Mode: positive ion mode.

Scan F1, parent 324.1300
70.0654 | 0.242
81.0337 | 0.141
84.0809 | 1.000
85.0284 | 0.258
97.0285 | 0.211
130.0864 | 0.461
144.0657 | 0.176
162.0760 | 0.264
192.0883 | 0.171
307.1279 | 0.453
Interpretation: Best ion formula, uncertain: C12H22NO9+. This scan alone may not settle the call. Retention time: 0.3 min.
Assigned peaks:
- 162.0760 = C6H12NO4+
- 144.0657 = C6H10NO3+
- 130.0864 = C6H12NO2+
- 97.0285 = C5H5O2+
- 85.0284 = C4H5O2+
- 84.0809 = C5H10N+
- 81.0337 = C5H5O+
- 70.0654 = C4H8N+

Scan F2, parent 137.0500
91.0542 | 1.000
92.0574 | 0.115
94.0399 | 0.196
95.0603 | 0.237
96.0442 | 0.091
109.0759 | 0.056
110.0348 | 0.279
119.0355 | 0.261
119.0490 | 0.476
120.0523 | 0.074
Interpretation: Not annotated. Retention time: 0.3 min.

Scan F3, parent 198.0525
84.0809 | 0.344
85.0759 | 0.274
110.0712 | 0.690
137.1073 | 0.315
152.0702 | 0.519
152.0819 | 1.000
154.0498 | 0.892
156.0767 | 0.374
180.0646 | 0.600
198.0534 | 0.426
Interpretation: By mass alone: 154.0498 C7H8NO3+, 110.0712 C5H8N3+, 84.0809 C5H10N+. Retention time: 0.3 min.

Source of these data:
Species: Homo sapiens
MS platform: Q Exactive
Extract: ethanol-water (9:1)
Material: stool
Time: visit 2
Method: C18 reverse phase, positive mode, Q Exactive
Treatment: baseline (normal sleep)
Dataset: ONR Primary - Stool
